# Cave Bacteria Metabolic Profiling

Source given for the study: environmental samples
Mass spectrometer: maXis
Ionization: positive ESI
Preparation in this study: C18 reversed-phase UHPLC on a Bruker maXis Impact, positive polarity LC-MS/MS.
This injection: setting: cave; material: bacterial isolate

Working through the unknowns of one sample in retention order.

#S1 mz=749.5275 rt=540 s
85.1033 ... 7
95.0853 ... 8 [C7H11+]
109.1034 ... 7
123.1175 ... 8 [C9H15+]
149.1302 ... 12
239.2391 ... 11 [C16H31O+]
248.2458 ... 7
265.2587 ... 9
313.2698 ... 8
577.5157 ... 100
578.5164 ... 42
605.5447 ... 6
746.4799 ... 10
747.4823 ... 7
Annotation: Tentative composition C40H78O10P+.

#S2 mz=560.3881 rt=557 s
151.0736 ... 6
177.0886 ... 7 [C9H14NaO2+]
179.0695 ... 7
181.1242 ... 7 [C11H17O2+]
182.1249 ... 7
197.0764 ... 6 [C8H14NaO4+]
236.1280 ... 10
336.1341 ... 8
446.2507 ... 6 [C23H37NNaO6+ (C8H18 lost)]
448.2630 ... 31 [C23H39NNaO6+ (C8H16 lost)]
449.2688 ... 12
500.3625 ... 7
558.3691 ... 8
560.3890 ... 100 [C31H55NNaO6+ precursor]
Annotation: Tentative composition C31H55NNaO6+. This scan alone may not settle the call. Estimated probability 0.63.

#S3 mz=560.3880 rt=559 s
86.0963 ... 6 [C5H12N+]
153.0888 ... 6 [C7H14NaO2+]
181.1210 ... 6
199.0961 ... 7
208.1314 ... 7
236.1257 ... 20
336.1413 ... 12 [C15H23NNaO6+]
388.2419 ... 6 [C21H35NNaO4+ (C10H20O2 lost)]
446.2506 ... 7 [C23H37NNaO6+ (C8H18 lost)]
448.2638 ... 26 [C23H39NNaO6+ (C8H16 lost)]
449.2661 ... 17
500.3676 ... 11 [C29H51NNaO4+ (C2H4O2 lost)]
558.3721 ... 18
560.3860 ... 100 [C31H55NNaO6+ precursor]
Annotation: Tentative composition C31H55NNaO6+. This scan alone may not settle the call. Estimated probability 0.67.

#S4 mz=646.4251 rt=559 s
177.0884 ... 20 [C9H14NaO2+]
205.0845 ... 24
223.0947 ... 73
224.1017 ... 24
234.1467 ... 43
251.1278 ... 18
262.1401 ... 18 [C13H21NNaO3+]
278.1398 ... 25
351.2449 ... 19
474.2815 ... 21 [C25H41NNaO6+ (C10H20O2 lost)]
586.3994 ... 23
589.3830 ... 20
644.4087 ... 50
646.4240 ... 100 [C35H61NNaO8+ precursor]
Annotation: Tentative composition C35H61NNaO8+. This scan alone may not settle the call. Estimated probability 0.73.

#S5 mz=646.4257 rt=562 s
216.1376 ... 9
234.1475 ... 10
235.1312 ... 7
262.1438 ... 11
280.1524 ... 18
305.1706 ... 6 [C16H26NaO4+]
414.2566 ... 8
472.2643 ... 6 [C25H39NNaO6+ (C10H22O2 lost)]
474.2810 ... 12 [C25H41NNaO6+ (C10H20O2 lost)]
526.3871 ... 10
527.3815 ... 8
586.4046 ... 31 [C33H57NNaO6+ (C2H4O2 lost)]
587.4065 ... 17
646.4250 ... 100 [C35H61NNaO8+ precursor]
Annotation: Tentative composition C35H61NNaO8+. Estimated probability 0.69.

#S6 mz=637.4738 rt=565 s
223.1406 ... 80
251.1377 ... 70 [C13H19N2O3+]
269.1467 ... 66
311.1590 ... 74 [C15H23N2O5+]
353.2029 ... 50
354.2085 ... 48
363.2609 ... 84
381.2724 ... 100
382.2744 ... 39
423.2855 ... 52 [C23H39N2O5+]
465.3296 ... 54 [C26H45N2O5+ (C10H20O2 lost)]
477.3145 ... 56
577.4509 ... 44 [C35H61O6+ (CH4N2O lost)]
637.4714 ... 42
Annotation: Tentative composition C36H65N2O7+. Another ion of the same compound would help confirm this. Estimated probability 0.60.

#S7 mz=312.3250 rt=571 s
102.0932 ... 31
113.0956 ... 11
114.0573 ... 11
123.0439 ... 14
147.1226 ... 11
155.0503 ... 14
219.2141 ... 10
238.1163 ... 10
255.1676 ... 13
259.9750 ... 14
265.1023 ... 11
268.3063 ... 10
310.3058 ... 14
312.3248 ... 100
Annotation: Tentative composition C20H42NO+. This scan alone may not settle the call.

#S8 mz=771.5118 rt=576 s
117.0889 ... 5
195.0022 ... 100 [C3H9NaO6P+]
197.0061 ... 6
233.1716 ... 5
265.2505 ... 10
339.1055 ... 7
339.2835 ... 5
577.5151 ... 12
578.5202 ... 14
579.5162 ... 7
599.4941 ... 6
603.5281 ... 20
663.4891 ... 6
771.5048 ... 15
Annotation: Ion C40H77NaO10P+, likely [M+Na]+ of C40H77O10P; structure open. Estimated probability 0.88.

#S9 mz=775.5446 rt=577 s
157.1200 ... 11
195.0040 ... 71 [C5H8O6P+]
265.2499 ... 23 [C18H33O+]
331.2067 ... 15
339.2870 ... 12 [C21H39O3+]
389.2495 ... 10
447.2862 ... 16 [C23H44O6P+]
505.3297 ... 20 [C26H50O7P+]
603.5317 ... 100
604.5318 ... 43
605.5454 ... 14
679.4534 ... 15 [C35H68O10P+ (C7H12 lost)]
772.5065 ... 12
773.5127 ... 17
Annotation: Ion C42H80O10P+, likely [M+H]+ of C42H79O10P; structure open. Estimated probability 0.73.

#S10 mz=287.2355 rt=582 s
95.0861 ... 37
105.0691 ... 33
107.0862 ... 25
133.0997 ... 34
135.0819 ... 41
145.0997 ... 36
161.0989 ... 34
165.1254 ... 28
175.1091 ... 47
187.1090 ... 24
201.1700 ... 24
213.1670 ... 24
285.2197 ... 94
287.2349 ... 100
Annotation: Ion formula C20H31O+; adduct and structure open.

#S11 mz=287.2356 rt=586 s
95.0845 ... 18 [C7H11+ (C13H20O lost)]
119.0860 ... 30 [C9H11+ (C11H20O lost)]
133.0970 ... 18
135.0812 ... 27 [C9H11O+ (C11H20 lost)]
157.1026 ... 19 [C12H13+ (C8H18O lost)]
159.1152 ... 27 [C12H15+ (C8H16O lost)]
161.0967 ... 18 [C11H13O+ (C9H18 lost)]
175.1419 ... 25
187.1459 ... 23
199.1490 ... 22 [C15H19+ (C5H12O lost)]
203.1405 ... 25
269.2220 ... 18
285.2190 ... 78
287.2357 ... 100 [C20H31O+ precursor]
Annotation: Tentative composition C20H31O+. Estimated probability 0.84.

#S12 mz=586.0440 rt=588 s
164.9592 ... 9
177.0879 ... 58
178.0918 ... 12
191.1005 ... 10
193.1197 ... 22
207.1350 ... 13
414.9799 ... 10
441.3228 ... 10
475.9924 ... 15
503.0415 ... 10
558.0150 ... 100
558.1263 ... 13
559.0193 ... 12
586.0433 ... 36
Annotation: Losses from the precursor: C2H4 to 558.0150. Ranked ion formulas (unconfirmed): C15H23N3NaO16P2+ 0.22.

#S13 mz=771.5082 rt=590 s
121.1032 ... 5 [C9H13+]
149.1353 ... 5
195.0028 ... 100 [C3H9NaO6P+]
196.0055 ... 8
197.0077 ... 7
247.2412 ... 6
441.2948 ... 5 [C21H46O7P+]
551.4868 ... 5
577.5120 ... 11
599.4879 ... 8
600.4917 ... 8
603.5246 ... 19
714.4905 ... 7
771.5141 ... 12 [C40H77NaO10P+ precursor]
Annotation: Tentative composition C40H77NaO10P+. Estimated probability 0.53.

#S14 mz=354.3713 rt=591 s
69.0658 ... 2
83.0891 ... 2
88.0756 ... 4 [C4H10NO+]
102.0906 ... 3 [C5H12NO+]
144.1374 ... 3 [C8H18NO+]
158.1531 ... 3 [C9H20NO+ (C14H28 lost)]
166.9785 ... 2
186.1893 ... 2
276.9607 ... 2
284.2937 ... 36 [C18H38NO+ (C5H10 lost)]
285.2972 ... 9
285.7962 ... 2
313.2091 ... 3
354.3706 ... 100 [C23H48NO+ precursor]
Annotation: Ion C23H48NO+, likely [M+H]+ of C23H47NO; structure open. Estimated probability 0.86.
Ranked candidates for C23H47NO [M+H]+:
- amylamine-C18:0, CCCCCCCCCCCCCCCCCC(=O)NCCCCC, p=0.14
- N-(3-methylbutyl)octadecanamide, CCCCCCCCCCCCCCCCCC(=O)NCCC(C)C, p=0.09
- not listed, p=0.77

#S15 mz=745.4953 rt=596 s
109.1023 ... 4 [C8H13+]
117.0915 ... 4 [C6H13O2+]
131.0526 ... 4
131.1072 ... 5 [C7H15O2+]
195.0033 ... 100
195.0419 ... 7
196.0029 ... 5
327.2313 ... 5
522.2828 ... 4
551.5018 ... 11
552.5026 ... 8
573.4800 ... 4
577.5131 ... 19
745.4951 ... 7 [C38H75NaO10P+ precursor]
Annotation: Tentative composition C38H75NaO10P+.

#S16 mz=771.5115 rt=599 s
195.0025 ... 100 [C3H9NaO6P+]
265.2491 ... 12 [C16H34NaO+]
297.1026 ... 6
311.3019 ... 6
327.2851 ... 8
339.2893 ... 11
441.2900 ... 6 [C24H41O7+]
551.5004 ... 8
552.5055 ... 7
577.5142 ... 14
578.5129 ... 8
599.5164 ... 6
603.5355 ... 21
771.5121 ... 18 [C40H77NaO10P+ precursor]
Annotation: Tentative composition C40H77NaO10P+. Likely class: Glycerophospholipids. Estimated probability 0.67.

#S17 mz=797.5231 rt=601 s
79.0676 ... 6
95.0932 ... 6
109.1037 ... 6
164.9045 ... 5
195.0023 ... 100 [C3H9NaO6P+]
196.0079 ... 12
265.0797 ... 6
323.1089 ... 7
362.1551 ... 7
577.5110 ... 13
578.5252 ... 7
603.5289 ... 11
604.5295 ... 12
797.5277 ... 21 [C42H79NaO10P+ precursor]
Annotation: Tentative composition C42H79NaO10P+.

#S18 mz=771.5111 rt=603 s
109.1023 ... 15 [C8H13+]
111.1131 ... 9
176.9934 ... 10
195.0023 ... 100 [C3H9NaO6P+]
266.1877 ... 8
551.5035 ... 19
552.5067 ... 14
577.5161 ... 24
578.5189 ... 11
579.5211 ... 7
599.4984 ... 8
603.5285 ... 27
768.4952 ... 7
771.5063 ... 13 [C40H77NaO10P+ precursor]
Annotation: Tentative composition C40H77NaO10P+.

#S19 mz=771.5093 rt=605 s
85.1033 ... 6
121.1025 ... 7 [C9H13+]
135.1194 ... 7
175.1306 ... 7
195.0035 ... 100
195.0331 ... 7
265.2592 ... 6
537.4992 ... 5
551.5025 ... 9
552.5013 ... 5
577.5181 ... 14
599.4956 ... 10
603.5312 ... 27
771.5073 ... 16 [C40H77NaO10P+ precursor]
Annotation: Tentative composition C40H77NaO10P+.

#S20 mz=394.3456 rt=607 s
106.0640 ... 1
134.0966 ... 19 [C9H12N+]
135.1006 ... 2
250.1586 ... 1
251.1652 ... 2
322.2519 ... 27 [C23H32N+ (C5H12 lost)]
323.2556 ... 12
324.2609 ... 2
394.3457 ... 100 [C28H44N+ precursor]
Annotation: Tentatively DODPA, CC(C)(C)CC(C)(C)c1ccc(Nc2ccc(C(C)(C)CC(C)(C)C)cc2)cc1 (C28H43N, [M+H]+). Likely class: Benzene and substituted derivatives. Estimated probability 0.69.
Ranked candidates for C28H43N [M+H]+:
- DODPA, CC(C)(C)CC(C)(C)c1ccc(Nc2ccc(C(C)(C)CC(C)(C)C)cc2)cc1, p=0.69
- CCCCCC(C)(C)c1ccc(Nc2ccc(C(C)(C)CCCCC)cc2)cc1, p=0.12
- CCC(C)(C)C(C)(C)c1ccc(Nc2ccc(C(C)(C)C(C)(C)CC)cc2)cc1, p=0.04
- not listed, p=0.15

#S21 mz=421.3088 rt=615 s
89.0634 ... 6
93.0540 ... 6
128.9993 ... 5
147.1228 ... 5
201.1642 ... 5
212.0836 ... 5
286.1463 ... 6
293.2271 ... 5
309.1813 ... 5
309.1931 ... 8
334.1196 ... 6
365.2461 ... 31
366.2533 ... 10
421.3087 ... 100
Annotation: Losses from the precursor: C4H8 to 365.2461. Low-mass fragments fit 93.0540 C3H9O3+.

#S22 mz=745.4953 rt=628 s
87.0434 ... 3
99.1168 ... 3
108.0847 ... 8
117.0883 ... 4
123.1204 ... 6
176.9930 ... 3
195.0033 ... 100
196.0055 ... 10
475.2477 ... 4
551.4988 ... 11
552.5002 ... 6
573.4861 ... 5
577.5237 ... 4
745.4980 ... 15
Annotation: Ion C38H75NaO10P+, likely [M+Na]+ of C38H75O10P; structure open. Estimated probability 0.85.

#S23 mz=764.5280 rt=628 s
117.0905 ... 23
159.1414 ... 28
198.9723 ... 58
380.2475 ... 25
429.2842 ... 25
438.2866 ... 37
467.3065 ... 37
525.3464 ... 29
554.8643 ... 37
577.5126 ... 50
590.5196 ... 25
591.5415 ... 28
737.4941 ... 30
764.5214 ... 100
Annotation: No confident match or formula.

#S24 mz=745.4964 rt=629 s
95.0872 ... 5 [C7H11+]
137.1347 ... 3
176.9932 ... 7
189.1587 ... 3
195.0027 ... 100 [C3H9NaO6P+]
196.0066 ... 4
197.0052 ... 4
345.2455 ... 3
551.5027 ... 12
552.5060 ... 10
553.5118 ... 4
573.4800 ... 5
577.5188 ... 3
745.4957 ... 14 [C38H75NaO10P+ precursor]
Annotation: Ion C38H75NaO10P+, likely [M+Na]+ of C38H75O10P; structure open. Likely class: Glycerophospholipids. Estimated probability 0.86.

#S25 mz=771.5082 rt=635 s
62.0592 ... 7
123.1236 ... 7
157.1243 ... 8 [C9H17O2+]
195.0033 ... 100
196.0040 ... 10
299.2520 ... 8
525.3530 ... 8 [C26H54O8P+]
551.5024 ... 17
552.5071 ... 14
577.5126 ... 7
578.5205 ... 14
603.5297 ... 8
769.4578 ... 8
769.5823 ... 10
Annotation: Tentative composition C40H77NaO10P+. This scan alone may not settle the call. Estimated probability 0.58.

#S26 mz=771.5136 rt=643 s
97.0734 ... 10
117.0899 ... 27 [C6H13O2+]
195.0030 ... 100 [C3H9NaO6P+]
198.9735 ... 11
299.2508 ... 16
441.2333 ... 8 [C21H39NaO6P+]
551.5010 ... 31
552.5024 ... 11
553.5063 ... 9
577.5142 ... 13
603.5282 ... 17
768.4854 ... 13
769.4805 ... 8
771.5063 ... 22 [C40H77NaO10P+ precursor]
Annotation: Tentative composition C40H77NaO10P+.

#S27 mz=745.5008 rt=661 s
123.1146 ... 5
124.1227 ... 4
158.9661 ... 4
176.9939 ... 4
195.0030 ... 100 [C3H9NaO6P+]
196.0039 ... 6
235.2458 ... 4
426.8214 ... 4
535.4062 ... 5 [C29H60O6P+]
551.4985 ... 14
573.4852 ... 7
577.5133 ... 10
592.5338 ... 4
745.4996 ... 20 [C38H75NaO10P+ precursor]
Annotation: Ion C38H75NaO10P+, likely [M+Na]+ of C38H75O10P; structure open. Estimated probability 0.83.

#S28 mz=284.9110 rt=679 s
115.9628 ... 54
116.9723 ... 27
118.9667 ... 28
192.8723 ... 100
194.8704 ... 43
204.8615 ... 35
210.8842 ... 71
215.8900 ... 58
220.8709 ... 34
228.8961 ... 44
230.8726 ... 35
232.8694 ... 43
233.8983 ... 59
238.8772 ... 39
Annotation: Reads as inorganic or metal-containing ion. Estimated probability 0.80.

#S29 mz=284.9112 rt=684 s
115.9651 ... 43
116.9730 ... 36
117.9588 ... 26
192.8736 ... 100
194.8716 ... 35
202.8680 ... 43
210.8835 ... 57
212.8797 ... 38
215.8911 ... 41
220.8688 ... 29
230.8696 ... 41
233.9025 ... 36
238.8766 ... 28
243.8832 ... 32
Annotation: Reads as inorganic or metal-containing ion. Estimated probability 0.80.
